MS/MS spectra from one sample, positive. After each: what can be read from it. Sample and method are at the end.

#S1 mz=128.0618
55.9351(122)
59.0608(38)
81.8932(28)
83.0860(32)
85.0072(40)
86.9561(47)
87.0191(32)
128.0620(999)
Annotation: No annotation. RT = 4.7 min

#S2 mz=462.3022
51.9253(28)
52.9126(24)
75.0266(999) C3H7S+
92.0529(183) C3H10NS+
95.0856(58) C7H11+
121.1018(30)
135.1159(40) C10H15+
159.1171(44) C12H15+
209.1322(63) C16H17+
227.1441(40)
235.1481(50) C18H19+
243.3065(31)
253.1586(50) C18H21O+
317.2262(200) C24H29+
318.2285(47)
335.2363(347) C24H31O+
353.2476(55) C24H33O2+
426.2816(141) C27H40NOS+ (loss of 2 H2O)
444.2928(187) C27H42NO2S+ (loss of H2O)
460.2730(32)
462.3069(274) C27H44NO3S+ (precursor)
Annotation: Tentatively CSCCNC(=O)CCC(C)C1CCC2C3C(=O)CC4CC(O)CCC4(C)C3CC(O)C12C (C27H45NO4S, [M+H-H2O]+). (p = 0.58). RT = 4.8 min.
Chance of each structure for C27H45NO4S [M+H-H2O]+: 0.58 CSCCNC(=O)CCC(C)C1CCC2C3C(=O)CC4CC(O)CCC4(C)C3CC(O)C12C; 0.42 not listed

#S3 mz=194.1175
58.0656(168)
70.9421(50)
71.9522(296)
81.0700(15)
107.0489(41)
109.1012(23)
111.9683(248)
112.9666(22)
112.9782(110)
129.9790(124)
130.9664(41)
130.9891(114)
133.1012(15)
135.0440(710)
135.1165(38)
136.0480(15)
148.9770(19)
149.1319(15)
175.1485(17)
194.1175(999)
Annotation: Ion C11H16NO2+, likely [M]+ of C11H16NO2; structure open. RT = 4.8 min

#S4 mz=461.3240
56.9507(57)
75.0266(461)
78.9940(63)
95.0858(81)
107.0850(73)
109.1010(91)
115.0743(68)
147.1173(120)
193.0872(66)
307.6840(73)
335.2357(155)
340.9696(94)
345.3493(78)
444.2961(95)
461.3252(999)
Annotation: Fragments with one fitting formula: 147.1173 C11H15+, 109.1010 C8H13+, 107.0850 C8H11+, 95.0858 C7H11+. RT = 4.8 min

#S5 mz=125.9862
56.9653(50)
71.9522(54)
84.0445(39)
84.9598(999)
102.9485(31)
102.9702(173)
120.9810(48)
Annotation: Probably not a sample metabolite as such: calcium adduct ion, CaC3H4NO2+. (p = 0.65). RT = 4.8 min

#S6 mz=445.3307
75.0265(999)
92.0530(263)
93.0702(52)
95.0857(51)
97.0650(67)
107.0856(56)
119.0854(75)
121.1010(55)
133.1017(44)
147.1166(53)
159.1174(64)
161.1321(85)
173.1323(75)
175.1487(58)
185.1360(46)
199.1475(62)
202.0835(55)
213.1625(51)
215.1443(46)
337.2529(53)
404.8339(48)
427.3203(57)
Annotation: Fragments with one fitting formula: 173.1323 C13H17+, 161.1321 C12H17+, 159.1174 C12H15+, 147.1166 C11H15+, 121.1010 C9H13+, 119.0854 C9H11+, 107.0856 C8H11+, 97.0650 C6H9O+, 95.0857 C7H11+, 93.0702 C7H9+. RT = 4.9 min

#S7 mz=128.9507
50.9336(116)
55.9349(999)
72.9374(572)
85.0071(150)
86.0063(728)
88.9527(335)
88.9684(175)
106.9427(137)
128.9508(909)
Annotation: Reads as inorganic or metal-containing ion. (p = 0.80). RT = 4.9 min

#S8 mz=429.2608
75.0265(178)
81.0700(33) C6H9+
95.0855(44) C7H11+
107.0856(42) C8H11+
113.0963(29) C7H13O+
130.0849(30)
133.1010(47) C10H13+
145.1011(34) C11H13+
151.0976(29)
159.1166(34) C12H15+
199.1474(38) C15H19+
325.2498(29) C21H34NaO+
429.2599(999) C24H38NaO5+ (precursor)
Annotation: Ion C24H38NaO5+, likely [M+Na]+ of C24H38O5; structure open. A better scan would help confirm this. (p = 0.78). RT = 4.9 min.
Chance of each structure for C24H38O5 [M+Na]+: 0.11 3alpha,6beta,7beta-Trihydroxy-5beta-chol-22-en-24-oic Acid, CC(C=CC(=O)O)C1CCC2C3C(O)C(O)C4CC(O)CCC4(C)C3CCC12C; 0.03 3alpha,12beta-Dihydroxy-11-oxo-5beta-cholan-24-oic Acid, CC(CCC(=O)O)C1CCC2C3CCC4CC(O)CCC4(C)C3C(=O)C(O)C12C; 0.86 not listed

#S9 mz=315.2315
64.0813(36)
69.9788(37)
85.0649(170) C5H9O+
95.0857(68) C7H11+
96.9465(42)
130.0281(41)
135.1169(71) C10H15+
143.0852(57) C11H11+
149.1338(46)
175.0234(41)
223.1474(70)
248.0755(49)
279.2082(41)
297.2217(192) C21H29O+ (loss of H2O)
315.2319(999) C21H31O2+ (precursor)
Annotation: Ion formula C21H31O2+; adduct and structure open. (p = 0.98). RT = 4.9 min.
Chance of each structure: 0.30 Alfaxalone, CC(=O)C1CCC2C3CCC4CC(O)CCC4(C)C3C(=O)CC12C as [M+H-H2O]+; 0.10 Progesterone, CC(=O)C1CCC2C3CC=C4CC(=O)CCC4(C)C3CCC12C as [M+H]+; 0.09 CCC12CCC3C4CCC(=O)C=C4CCC3C1CCC2C(C)=O as [M+H]+; 0.03 CC(=O)C1CCC2C3CC=C4CC(O)C=CC4(C)C3CCC12C as [M+H]+; 0.48 not listed

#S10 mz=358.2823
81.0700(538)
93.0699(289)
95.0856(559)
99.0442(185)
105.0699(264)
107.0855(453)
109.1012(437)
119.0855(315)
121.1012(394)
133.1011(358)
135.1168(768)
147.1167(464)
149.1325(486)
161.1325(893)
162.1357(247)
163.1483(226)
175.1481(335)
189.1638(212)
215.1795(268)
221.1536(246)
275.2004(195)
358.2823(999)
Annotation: Ion formula probably C24H37O2+. What was isolated is the M+1 isotope of that ion. (p = 0.56). RT = 5.0 min

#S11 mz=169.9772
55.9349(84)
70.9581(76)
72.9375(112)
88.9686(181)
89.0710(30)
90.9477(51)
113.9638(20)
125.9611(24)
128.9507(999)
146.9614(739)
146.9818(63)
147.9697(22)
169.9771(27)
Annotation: Reads as inorganic or metal-containing ion. (p = 0.80). RT = 5.0 min

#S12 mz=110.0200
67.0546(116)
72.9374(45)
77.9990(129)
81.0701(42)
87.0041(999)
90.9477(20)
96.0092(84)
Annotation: Probably not a sample metabolite as such: magnesium adduct ion, MgC2H4N3O+. A better scan would help confirm this. (p = 0.90). RT = 5.0 min

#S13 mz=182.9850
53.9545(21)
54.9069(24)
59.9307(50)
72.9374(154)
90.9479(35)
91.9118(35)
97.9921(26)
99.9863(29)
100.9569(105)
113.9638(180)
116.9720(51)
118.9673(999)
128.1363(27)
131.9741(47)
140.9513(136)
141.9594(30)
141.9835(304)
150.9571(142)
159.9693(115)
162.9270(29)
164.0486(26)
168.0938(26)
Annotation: Reads as inorganic or metal-containing ion. (p = 0.80). RT = 5.0 min

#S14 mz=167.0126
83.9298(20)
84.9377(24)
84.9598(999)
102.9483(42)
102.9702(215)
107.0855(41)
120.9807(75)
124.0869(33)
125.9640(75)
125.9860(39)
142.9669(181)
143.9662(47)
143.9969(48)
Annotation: Reads as inorganic or metal-containing ion. (p = 0.80). RT = 5.1 min

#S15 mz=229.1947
81.0700(82) C6H9+
93.0698(55) C7H9+
95.0855(106) C7H11+
105.0699(75) C8H9+
107.0855(67) C8H11+
109.1012(42) C8H13+
119.0855(102) C9H11+
121.1011(86) C9H13+
131.0854(42) C10H11+ (loss of C7H14)
133.1011(118) C10H13+ (loss of C7H12)
135.1168(96) C10H15+ (loss of C7H10)
145.1012(66) C11H13+ (loss of C6H12)
147.1167(124) C11H15+ (loss of C6H10)
149.1324(37) C11H17+ (loss of C6H8)
159.1169(111) C12H15+ (loss of C5H10)
169.1011(50)
173.1324(117) C13H17+ (loss of C4H8)
185.1325(38) C14H17+ (loss of C3H8)
187.1481(66) C14H19+ (loss of C3H6)
201.1637(38) C15H21+ (loss of C2H4)
211.1481(125)
229.1950(999) C17H25+ (precursor)
Annotation: Ion formula C17H25+; adduct and structure open. (p = 0.99). RT = 5.1 min

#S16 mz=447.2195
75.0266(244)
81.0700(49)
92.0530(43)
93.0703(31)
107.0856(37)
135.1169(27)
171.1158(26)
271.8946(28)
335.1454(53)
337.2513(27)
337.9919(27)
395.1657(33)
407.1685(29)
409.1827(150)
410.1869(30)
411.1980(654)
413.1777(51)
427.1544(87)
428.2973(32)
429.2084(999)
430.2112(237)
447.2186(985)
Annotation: Precursor loses H2O to 429.2084, 2 H2O to 411.1980. Tentative formulas, best first: C25H35O5S+, score 0.42. RT = 5.1 min

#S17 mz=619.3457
148.0732(246) C7H11NNaO+
184.0729(31)
202.0837(893) C10H13NNaO2+
203.0873(49)
315.1672(999)
316.1707(77)
327.1676(179) C17H24N2NaO3+
Annotation: [M+Na]+ of C33H48N4O6, probably Stercobilinogen, CCC1C(=O)NC(Cc2[nH]c(Cc3[nH]c(CC4NC(=O)C(C)C4CC)c(C)c3CCC(=O)O)c(CCC(=O)O)c2C)C1C. (p = 0.77). RT = 5.2 min.
Chance of each structure for C33H48N4O6 [M+Na]+: 0.77 Stercobilinogen, CCC1C(=O)NC(Cc2[nH]c(Cc3[nH]c(CC4NC(=O)C(C)C4CC)c(C)c3CCC(=O)O)c(CCC(=O)O)c2C)C1C; 0.23 not listed

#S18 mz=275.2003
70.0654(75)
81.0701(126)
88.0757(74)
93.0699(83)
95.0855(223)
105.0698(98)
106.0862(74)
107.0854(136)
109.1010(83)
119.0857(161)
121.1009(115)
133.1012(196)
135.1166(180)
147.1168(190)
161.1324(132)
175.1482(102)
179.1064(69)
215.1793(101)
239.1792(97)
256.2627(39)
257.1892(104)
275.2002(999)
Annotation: Precursor loses H2O to 257.1892, 2 H2O to 239.1792, C2H4O2 to 215.1793. Fragments with one fitting formula: 161.1324 C12H17+, 147.1168 C11H15+, 135.1166 C10H15+, 133.1012 C10H13+, 121.1009 C9H13+, 119.0857 C9H11+, 109.1010 C8H13+, 107.0854 C8H11+, 105.0698 C8H9+, 95.0855 C7H11+, 93.0699 C7H9+, 81.0701 C6H9+, 70.0654 C4H8N+. RT = 5.2 min

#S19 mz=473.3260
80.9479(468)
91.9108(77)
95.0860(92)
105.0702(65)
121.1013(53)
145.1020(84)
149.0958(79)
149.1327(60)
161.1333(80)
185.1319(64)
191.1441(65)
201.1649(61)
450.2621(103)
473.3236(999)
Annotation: Ion formula probably C29H45O5+. RT = 5.2 min

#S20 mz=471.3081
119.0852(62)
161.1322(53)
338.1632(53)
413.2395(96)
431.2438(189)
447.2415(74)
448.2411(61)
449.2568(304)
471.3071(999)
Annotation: Ion formula probably C27H44NaO5+. A better scan would help confirm this. RT = 5.2 min

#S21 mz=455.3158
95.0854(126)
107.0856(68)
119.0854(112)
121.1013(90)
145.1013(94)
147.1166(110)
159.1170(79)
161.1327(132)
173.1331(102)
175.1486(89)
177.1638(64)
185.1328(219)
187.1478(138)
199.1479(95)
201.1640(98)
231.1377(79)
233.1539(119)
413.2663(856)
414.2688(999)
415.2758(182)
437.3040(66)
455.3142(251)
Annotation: Ion formula C29H43O4+; adduct and structure open. A better scan would help confirm this. RT = 5.2 min

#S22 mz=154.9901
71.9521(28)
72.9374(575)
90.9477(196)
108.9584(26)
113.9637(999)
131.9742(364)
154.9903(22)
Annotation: Reads as inorganic or metal-containing ion. (p = 0.80). RT = 5.2 min

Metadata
Species: Rattus norvegicus
Mass spectrometer: Q Exactive
Study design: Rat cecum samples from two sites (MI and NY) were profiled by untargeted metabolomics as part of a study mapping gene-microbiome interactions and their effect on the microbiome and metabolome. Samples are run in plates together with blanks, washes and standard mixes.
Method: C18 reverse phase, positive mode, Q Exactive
Setting: site MI
Material: cecum
Extract: 50% MeOH
Project: CMI - SEED - Cecum Metabolomics
Accession: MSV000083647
